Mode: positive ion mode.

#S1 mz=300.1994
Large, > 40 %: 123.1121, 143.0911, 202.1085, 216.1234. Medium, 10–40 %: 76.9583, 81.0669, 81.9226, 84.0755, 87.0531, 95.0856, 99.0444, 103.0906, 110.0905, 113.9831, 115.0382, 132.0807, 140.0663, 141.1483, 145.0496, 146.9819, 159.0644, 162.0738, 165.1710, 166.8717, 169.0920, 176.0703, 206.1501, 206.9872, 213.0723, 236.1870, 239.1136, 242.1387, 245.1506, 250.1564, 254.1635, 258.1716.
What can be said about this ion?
Tentative composition C12H30NO7+. The call may need more than this one scan. Much of the strong signal is not assigned to this ion. Observed at 195 s.

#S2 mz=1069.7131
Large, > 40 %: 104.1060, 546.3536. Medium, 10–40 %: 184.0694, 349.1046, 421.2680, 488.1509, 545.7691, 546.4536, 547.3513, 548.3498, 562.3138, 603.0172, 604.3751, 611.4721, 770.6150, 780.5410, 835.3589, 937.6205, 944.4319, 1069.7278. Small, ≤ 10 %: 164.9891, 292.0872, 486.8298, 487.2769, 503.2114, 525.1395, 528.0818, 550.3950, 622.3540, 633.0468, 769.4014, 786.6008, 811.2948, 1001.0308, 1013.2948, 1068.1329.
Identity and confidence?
Composition C52H108N2NaO14P2+; not identified further. Another ion of the same compound would help confirm this. Much of the strong signal is not assigned to this ion. Observed at 445 s.

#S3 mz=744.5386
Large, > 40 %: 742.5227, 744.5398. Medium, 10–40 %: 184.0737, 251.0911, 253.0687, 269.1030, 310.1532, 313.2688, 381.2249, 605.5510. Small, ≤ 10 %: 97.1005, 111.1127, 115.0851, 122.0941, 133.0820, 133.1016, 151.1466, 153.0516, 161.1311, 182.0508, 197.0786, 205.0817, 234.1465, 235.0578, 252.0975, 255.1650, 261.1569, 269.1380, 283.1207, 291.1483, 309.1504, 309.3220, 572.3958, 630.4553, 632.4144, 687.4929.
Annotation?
Fragments with one fitting formula: 133.1016 C10H13+, 115.0851 C5H11N2O+, 97.1005 C7H13+. Observed at 666 s.

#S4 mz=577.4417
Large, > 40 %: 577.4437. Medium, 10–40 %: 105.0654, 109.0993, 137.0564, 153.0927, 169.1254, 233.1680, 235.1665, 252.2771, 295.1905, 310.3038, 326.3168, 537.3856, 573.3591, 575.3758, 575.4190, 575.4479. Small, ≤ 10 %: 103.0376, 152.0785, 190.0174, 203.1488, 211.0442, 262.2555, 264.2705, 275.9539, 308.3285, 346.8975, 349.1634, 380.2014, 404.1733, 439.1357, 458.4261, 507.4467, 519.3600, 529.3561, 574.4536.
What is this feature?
Tentative composition C35H61O6+. This scan alone may not settle the call. Observed at 679 s.

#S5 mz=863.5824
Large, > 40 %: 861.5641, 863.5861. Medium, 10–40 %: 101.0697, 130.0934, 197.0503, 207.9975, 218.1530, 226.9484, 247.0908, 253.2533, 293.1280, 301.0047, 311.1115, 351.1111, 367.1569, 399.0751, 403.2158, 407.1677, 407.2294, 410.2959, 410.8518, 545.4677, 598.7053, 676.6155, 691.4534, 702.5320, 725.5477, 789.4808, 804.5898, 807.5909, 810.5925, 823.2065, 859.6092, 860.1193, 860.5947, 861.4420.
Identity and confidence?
Fragments with one fitting formula: 101.0697 C4H9N2O+. Observed at 708 s.

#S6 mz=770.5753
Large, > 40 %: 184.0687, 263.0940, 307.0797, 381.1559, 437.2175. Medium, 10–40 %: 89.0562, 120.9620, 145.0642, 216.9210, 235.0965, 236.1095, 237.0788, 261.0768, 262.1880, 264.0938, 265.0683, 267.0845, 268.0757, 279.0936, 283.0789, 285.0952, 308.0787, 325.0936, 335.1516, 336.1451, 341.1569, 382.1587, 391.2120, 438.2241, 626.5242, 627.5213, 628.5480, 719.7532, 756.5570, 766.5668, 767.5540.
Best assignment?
Tentative composition C43H81NO8P+. Another ion of the same compound would help confirm this. Observed at 715 s.

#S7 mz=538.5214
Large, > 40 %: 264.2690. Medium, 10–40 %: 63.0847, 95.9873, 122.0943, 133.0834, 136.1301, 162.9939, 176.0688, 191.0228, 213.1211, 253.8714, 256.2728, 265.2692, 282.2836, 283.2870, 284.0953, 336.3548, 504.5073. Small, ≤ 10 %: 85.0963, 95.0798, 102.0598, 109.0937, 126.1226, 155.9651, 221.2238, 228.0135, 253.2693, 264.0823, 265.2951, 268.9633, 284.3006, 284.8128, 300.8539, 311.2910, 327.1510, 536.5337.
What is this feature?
Probably Cer 34:1;O2, C34H67NO3, as [M+H]+. Much of the strong signal is not assigned to this ion. Observed at 788 s.

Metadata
Species named by the depositors: Homo sapiens
Instrument: maXis
Study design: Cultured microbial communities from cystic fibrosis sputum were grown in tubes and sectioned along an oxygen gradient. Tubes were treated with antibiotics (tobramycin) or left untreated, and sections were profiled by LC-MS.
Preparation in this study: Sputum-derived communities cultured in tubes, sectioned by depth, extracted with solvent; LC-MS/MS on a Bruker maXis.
Material: sputum culture section
Treatment: tobramycin
Study: 3D WinCF Tubes
MassIVE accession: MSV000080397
